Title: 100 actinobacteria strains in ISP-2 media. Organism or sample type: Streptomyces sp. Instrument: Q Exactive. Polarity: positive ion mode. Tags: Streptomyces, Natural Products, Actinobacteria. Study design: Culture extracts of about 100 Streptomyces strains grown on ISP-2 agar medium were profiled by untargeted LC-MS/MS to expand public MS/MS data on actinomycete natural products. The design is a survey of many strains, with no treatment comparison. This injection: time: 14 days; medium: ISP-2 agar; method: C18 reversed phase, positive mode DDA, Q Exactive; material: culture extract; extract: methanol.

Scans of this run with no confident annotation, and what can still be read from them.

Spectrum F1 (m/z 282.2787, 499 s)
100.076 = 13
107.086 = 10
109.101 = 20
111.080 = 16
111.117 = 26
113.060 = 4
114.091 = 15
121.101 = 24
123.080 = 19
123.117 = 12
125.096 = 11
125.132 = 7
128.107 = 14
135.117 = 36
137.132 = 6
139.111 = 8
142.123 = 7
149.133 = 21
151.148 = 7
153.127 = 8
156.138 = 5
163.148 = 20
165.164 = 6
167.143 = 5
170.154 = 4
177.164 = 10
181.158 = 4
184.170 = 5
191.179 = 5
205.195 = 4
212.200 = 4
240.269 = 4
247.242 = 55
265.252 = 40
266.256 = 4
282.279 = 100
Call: A weak lead: FA 18:1 amide, C18H35NO, [M+H]+.
Peak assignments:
m/z 100.076 C5H10NO+
m/z 107.086 C8H11+
m/z 109.101 C8H13+
m/z 111.080 C7H11O+
m/z 111.117 C8H15+
m/z 114.091 C6H12NO+
m/z 121.101 C9H13+
m/z 123.117 C9H15+
m/z 125.096 C8H13O+
m/z 125.132 C9H17+
m/z 128.107 C7H14NO+
m/z 135.117 C10H15+
m/z 137.132 C10H17+
m/z 139.111 C9H15O+
m/z 142.123 C8H16NO+
m/z 149.133 C11H17+
m/z 151.148 C11H19+
m/z 153.127 C10H17O+
m/z 156.138 C9H18NO+
m/z 165.164 C12H21+
m/z 167.143 C11H19O+
m/z 170.154 C10H20NO+
m/z 181.158 C12H21O+
m/z 184.170 C11H22NO+
m/z 205.195 C15H25+
m/z 212.200 C13H26NO+
m/z 240.269 C16H34N+
m/z 247.242 C18H31+
m/z 265.252 C18H33O+
m/z 282.279 precursor

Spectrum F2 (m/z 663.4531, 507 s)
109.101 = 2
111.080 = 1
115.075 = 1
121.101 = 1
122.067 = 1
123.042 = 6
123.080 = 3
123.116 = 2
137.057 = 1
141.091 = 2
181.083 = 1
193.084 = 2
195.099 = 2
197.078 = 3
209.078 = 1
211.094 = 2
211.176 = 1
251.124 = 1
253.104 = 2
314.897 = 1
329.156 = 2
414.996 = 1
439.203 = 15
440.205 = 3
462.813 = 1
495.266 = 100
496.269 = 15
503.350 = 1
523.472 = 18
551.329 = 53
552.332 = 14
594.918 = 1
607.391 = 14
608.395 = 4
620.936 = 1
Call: [M+H]+ of C42H63O4P, probably Tris(2,4-di-tert-butylphenyl)phosphate, CC(C)(C)c1ccc(OP(=O)(Oc2ccc(C(C)(C)C)cc2C(C)(C)C)Oc2ccc(C(C)(C)C)cc2C(C)(C)C)c(C(C)(C)C)c1. Class: Organic phosphoric acids and derivatives.
Ranked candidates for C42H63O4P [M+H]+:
Tris(2,4-di-tert-butylphenyl)phosphate, CC(C)(C)c1ccc(OP(=O)(Oc2ccc(C(C)(C)C)cc2C(C)(C)C)Oc2ccc(C(C)(C)C)cc2C(C)(C)C)c(C(C)(C)C)c1 0.81
none of these 0.19
Peak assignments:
m/z 439.203 C26H32O4P+
m/z 495.266 C30H40O4P+
m/z 551.329 C34H48O4P+
m/z 607.391 C38H56O4P+

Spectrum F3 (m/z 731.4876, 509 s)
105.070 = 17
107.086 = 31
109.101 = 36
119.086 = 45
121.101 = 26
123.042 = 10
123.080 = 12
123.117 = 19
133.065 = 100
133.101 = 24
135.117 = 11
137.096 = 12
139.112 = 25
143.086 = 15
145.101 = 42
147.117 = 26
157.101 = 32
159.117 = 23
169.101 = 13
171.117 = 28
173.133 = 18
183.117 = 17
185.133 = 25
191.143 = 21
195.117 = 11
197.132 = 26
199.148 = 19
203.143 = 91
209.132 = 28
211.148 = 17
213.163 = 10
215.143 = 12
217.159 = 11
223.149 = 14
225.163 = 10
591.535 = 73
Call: Fragments with one fitting formula: 173.133 C13H17+, 171.117 C13H15+, 169.101 C13H13+, 159.117 C12H15+, 157.101 C12H13+, 147.117 C11H15+, 145.101 C11H13+, 143.086 C11H11+, 135.117 C10H15+, 133.101 C10H13+, 123.117 C9H15+, 121.101 C9H13+, 119.086 C9H11+, 109.101 C8H13+, 107.086 C8H11+, 105.070 C8H9+. Candidate ion formulas, none certain: C39H72O10P+ (100% of fragment height).

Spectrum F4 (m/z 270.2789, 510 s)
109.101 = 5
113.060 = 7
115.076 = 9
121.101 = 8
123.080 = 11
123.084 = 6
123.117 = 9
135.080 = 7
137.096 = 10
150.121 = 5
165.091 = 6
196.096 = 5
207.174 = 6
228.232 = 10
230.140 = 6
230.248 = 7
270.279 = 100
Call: Likely formula C17H35NO ([M+H]+, ion C17H36NO+).

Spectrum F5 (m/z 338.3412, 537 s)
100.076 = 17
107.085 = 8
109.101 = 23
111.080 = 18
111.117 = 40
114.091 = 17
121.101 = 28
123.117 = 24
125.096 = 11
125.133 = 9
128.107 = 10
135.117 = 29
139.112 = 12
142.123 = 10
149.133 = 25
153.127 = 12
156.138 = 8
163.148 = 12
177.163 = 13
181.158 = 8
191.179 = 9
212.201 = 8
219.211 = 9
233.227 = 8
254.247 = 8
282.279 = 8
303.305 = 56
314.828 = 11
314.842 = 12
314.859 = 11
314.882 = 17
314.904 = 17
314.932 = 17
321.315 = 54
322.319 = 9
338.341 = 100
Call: A weak lead: FA 22:1 amide, C22H43NO, [M+H]+.
Peak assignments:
m/z 100.076 C5H10NO+
m/z 107.085 C8H11+
m/z 109.101 C8H13+
m/z 111.080 C7H11O+
m/z 111.117 C8H15+
m/z 114.091 C6H12NO+
m/z 121.101 C9H13+
m/z 123.117 C9H15+
m/z 125.096 C8H13O+
m/z 125.133 C9H17+
m/z 128.107 C7H14NO+
m/z 135.117 C10H15+
m/z 139.112 C9H15O+
m/z 142.123 C8H16NO+
m/z 149.133 C11H17+
m/z 153.127 C10H17O+
m/z 156.138 C9H18NO+
m/z 163.148 C12H19+
m/z 177.163 C13H21+
m/z 181.158 C12H21O+
m/z 212.201 C13H26NO+
m/z 254.247 C16H32NO+
m/z 282.279 C18H36NO+
m/z 303.305 C22H39+
m/z 321.315 C22H41O+
m/z 338.341 precursor

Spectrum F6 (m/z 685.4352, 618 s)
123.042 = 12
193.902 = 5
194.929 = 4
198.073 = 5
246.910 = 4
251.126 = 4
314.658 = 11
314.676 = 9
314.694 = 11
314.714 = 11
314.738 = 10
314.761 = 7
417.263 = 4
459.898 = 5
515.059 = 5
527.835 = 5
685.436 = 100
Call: Ion formula probably C42H63NaO4P+. This ion alone may not settle the call.

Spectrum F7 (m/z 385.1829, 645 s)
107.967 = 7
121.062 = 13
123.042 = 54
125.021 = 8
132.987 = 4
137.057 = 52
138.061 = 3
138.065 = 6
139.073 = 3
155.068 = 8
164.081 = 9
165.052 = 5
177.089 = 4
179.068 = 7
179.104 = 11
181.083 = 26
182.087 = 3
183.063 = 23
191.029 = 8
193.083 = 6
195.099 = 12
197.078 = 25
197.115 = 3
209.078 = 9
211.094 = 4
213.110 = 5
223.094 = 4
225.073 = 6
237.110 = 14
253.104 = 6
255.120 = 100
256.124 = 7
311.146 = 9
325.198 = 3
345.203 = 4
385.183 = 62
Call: Ion formula probably C17H30NaO8+.
Peak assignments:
m/z 121.062 C6H10NaO+
m/z 123.042 C5H8NaO2+
m/z 125.021 C4H6NaO3+
m/z 137.057 C6H10NaO2+
m/z 155.068 C6H12NaO3+
m/z 165.052 C7H10NaO3+
m/z 177.089 C9H14NaO2+
m/z 179.068 C8H12NaO3+
m/z 179.104 C9H16NaO2+
m/z 181.083 C8H14NaO3+
m/z 183.063 C7H12NaO4+
m/z 193.083 C9H14NaO3+
m/z 195.099 C9H16NaO3+
m/z 197.078 C8H14NaO4+
m/z 209.078 C9H14NaO4+
m/z 213.110 C9H18NaO4+
m/z 225.073 C9H14NaO5+
m/z 237.110 C11H18NaO4+
m/z 253.104 C11H18NaO5+
m/z 255.120 C11H20NaO5+
m/z 311.146 C14H24NaO6+
m/z 385.183 precursor

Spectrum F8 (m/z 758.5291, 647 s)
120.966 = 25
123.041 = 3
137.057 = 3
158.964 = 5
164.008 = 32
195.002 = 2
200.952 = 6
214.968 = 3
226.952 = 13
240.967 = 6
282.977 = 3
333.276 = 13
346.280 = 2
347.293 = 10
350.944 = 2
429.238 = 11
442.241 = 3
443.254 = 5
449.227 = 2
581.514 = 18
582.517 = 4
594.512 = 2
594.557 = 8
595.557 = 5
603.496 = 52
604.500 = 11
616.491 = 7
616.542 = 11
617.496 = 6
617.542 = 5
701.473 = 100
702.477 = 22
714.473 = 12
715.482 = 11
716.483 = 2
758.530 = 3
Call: A weak lead: PE 34:0;O, C39H78NO9P, [M+Na]+.
Peak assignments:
m/z 164.008 C2H8NNaO4P+
m/z 333.276 C20H38NaO2+
m/z 347.293 C21H40NaO2+
m/z 429.238 C20H39NaO6P+
m/z 443.254 C21H41NaO6P+
m/z 616.542 C36H75NO4P+
m/z 701.473 C36H71NaO9P+
m/z 758.530 precursor

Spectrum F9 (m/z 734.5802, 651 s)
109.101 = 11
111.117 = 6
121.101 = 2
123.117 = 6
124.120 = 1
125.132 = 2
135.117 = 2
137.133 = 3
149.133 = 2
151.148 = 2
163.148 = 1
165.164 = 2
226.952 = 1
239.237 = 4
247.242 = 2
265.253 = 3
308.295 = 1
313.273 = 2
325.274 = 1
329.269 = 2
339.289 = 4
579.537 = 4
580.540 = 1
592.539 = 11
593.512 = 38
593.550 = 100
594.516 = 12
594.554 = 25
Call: Fragments with one fitting formula: 123.117 C9H15+, 111.117 C8H15+, 109.101 C8H13+. Candidate ion formulas, none certain: C39H81N3O7P+ (100% of fragment height).

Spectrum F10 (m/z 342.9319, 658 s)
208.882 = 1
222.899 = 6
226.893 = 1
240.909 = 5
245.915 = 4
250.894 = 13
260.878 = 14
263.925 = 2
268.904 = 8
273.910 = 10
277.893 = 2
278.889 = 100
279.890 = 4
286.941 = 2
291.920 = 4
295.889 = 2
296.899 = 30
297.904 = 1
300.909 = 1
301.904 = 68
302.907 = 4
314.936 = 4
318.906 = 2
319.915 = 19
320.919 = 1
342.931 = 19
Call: Likely inorganic or metal-containing ion.

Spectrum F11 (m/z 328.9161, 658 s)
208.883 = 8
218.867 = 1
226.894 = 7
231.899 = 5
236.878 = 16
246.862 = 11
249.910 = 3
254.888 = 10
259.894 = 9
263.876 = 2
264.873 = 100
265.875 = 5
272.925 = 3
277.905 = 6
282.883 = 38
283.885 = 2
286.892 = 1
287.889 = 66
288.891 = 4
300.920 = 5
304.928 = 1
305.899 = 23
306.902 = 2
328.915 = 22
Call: Likely inorganic or metal-containing ion.
